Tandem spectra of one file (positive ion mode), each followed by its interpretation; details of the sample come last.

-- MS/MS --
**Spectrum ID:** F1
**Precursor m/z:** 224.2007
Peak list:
> 224.201 100 (C14H26NO+ precursor)
> 168.138 58 (C10H18NO+ (loss of C4H8))
> 98.060 26 (C5H8NO+ (loss of C9H18))
> 81.034 25 (C5H5O+ (loss of C9H21N))
> 151.111 20 (C10H15O+ (loss of C4H11N))
> 81.070 20 (C6H9+ (loss of C8H17NO))
> 109.101 19 (C8H13+ (loss of C6H13NO))
> 95.049 18 (C6H7O+ (loss of C8H19N))
> 112.075 11 (C6H10NO+ (loss of C8H16))
> 123.116 9 (C9H15+ (loss of C5H11NO))
Annotation: Probably FA 10:2 amide of isobutylamine, C14H25NO, as [M+H]+. Confidence 0.77. Observed at 408 s.

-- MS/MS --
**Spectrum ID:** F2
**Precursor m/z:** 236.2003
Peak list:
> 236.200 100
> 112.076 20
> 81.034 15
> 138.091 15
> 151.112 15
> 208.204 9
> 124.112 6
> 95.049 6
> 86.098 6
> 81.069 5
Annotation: Mass differences fit CO to 208.204. Formula candidates: C15H26NO+ (score 0.58, explains 44%). Top candidate: [M+H]+ of C15H25NO. If C15H26NO+: assigned ions: 151.112 C10H15O+, 138.091 C8H12NO+, 124.112 C8H14N+, 112.076 C6H10NO+, 95.049 C6H7O+, 81.034 C5H5O+. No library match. Observed at 425 s.

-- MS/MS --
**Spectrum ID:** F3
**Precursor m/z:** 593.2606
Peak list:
> 593.262 100 (C34H38N2NaO6+ precursor)
> 308.125 50 (C17H19NNaO3+)
> 286.144 11 (C17H20NO3+)
> 309.129 8
> 326.137 8 (C19H20NO4+)
> 227.069 4
> 312.156 3 (C17H23NNaO3+)
> 201.055 3 (C12H9O3+)
> 112.076 2 (C6H10NO+)
> 169.066 2
Annotation: Best ion formula, uncertain: C34H38N2NaO6+. Class: Benzodioxoles. Confidence 0.88. Observed at 432 s.

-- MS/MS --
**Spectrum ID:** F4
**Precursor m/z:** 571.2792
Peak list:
> 166.086 100 (C9H12NO2+)
> 251.175 64 (C14H23N2O2+)
> 135.044 24 (C8H7O2+)
> 167.088 18
> 486.190 18 (C29H28NO6+ (loss of C5H11N))
> 571.276 14 (C34H39N2O6+ precursor)
> 286.145 11 (C20H18N2+•)
> 331.097 10 (C21H15O4+)
> 201.052 9
> 112.076 9 (C6H10NO+)
Annotation: Likely formula C34H38N2O6 ([M+H]+, ion C34H39N2O6+). Class: Benzodioxoles. Confidence 0.97. Observed at 435 s.
Chance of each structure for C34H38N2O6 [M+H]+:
- 0.18 O=C(C1C(C=Cc2ccc3c(c2)OCO3)C(C=Cc2ccc3c(c2)OCO3)C1C(=O)N1CCCCC1)N1CCCCC1
- 0.05 O=C(C1C(C=CC=Cc2ccc3c(c2)OCO3)C(c2ccc3c(c2)OCO3)C1C(=O)N1CCCCC1)N1CCCCC1 (in silico)
- 0.77 none of these

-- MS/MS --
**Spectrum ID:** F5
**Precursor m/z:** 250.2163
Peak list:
> 250.215 100 (C16H28NO+ precursor)
> 98.060 27 (C5H8NO+ (loss of C11H20))
> 124.076 21 (C7H10NO+ (loss of C9H18))
> 222.221 13 (C15H28N+ (loss of CO))
> 81.034 12 (C5H5O+ (loss of C11H23N))
> 150.090 10
> 152.109 10
> 95.048 7 (C6H7O+ (loss of C10H21N))
> 138.092 5 (C8H12NO+ (loss of C8H16))
> 95.087 5
Annotation: The ion is C16H28NO+. A better scan would help confirm this. Confidence 0.96. Observed at 448 s.

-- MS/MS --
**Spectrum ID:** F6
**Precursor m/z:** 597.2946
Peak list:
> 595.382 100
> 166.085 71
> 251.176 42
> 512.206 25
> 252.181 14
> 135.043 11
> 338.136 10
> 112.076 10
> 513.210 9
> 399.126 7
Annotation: Likely formula C36H40N2O6 ([M+H]+, ion C36H41N2O6+). Observed at 455 s.

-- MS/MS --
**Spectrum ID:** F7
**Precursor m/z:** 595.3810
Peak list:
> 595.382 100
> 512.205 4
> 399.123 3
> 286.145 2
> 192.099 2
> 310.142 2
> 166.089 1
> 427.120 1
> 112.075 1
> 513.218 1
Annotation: The ion is C31H56NaO9+. This ion alone may not settle the call. Observed at 459 s.

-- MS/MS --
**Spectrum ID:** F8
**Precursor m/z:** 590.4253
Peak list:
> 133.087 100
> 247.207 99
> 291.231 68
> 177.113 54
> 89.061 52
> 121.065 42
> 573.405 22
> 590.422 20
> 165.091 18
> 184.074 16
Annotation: Best ion formula, uncertain: C31H60NO9+. This spectrum alone may not be enough to confirm it. Observed at 460 s.

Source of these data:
Source given for the study: food metagenome
MS platform: maXis
Study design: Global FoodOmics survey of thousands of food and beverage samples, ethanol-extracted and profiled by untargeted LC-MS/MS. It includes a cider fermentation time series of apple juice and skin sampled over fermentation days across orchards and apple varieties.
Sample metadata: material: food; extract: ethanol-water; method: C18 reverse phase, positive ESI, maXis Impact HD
Dataset: GFOP - Food - Plate1-26;28
Tags: Food, Global FoodOmics, GFOP, Beverage
Repository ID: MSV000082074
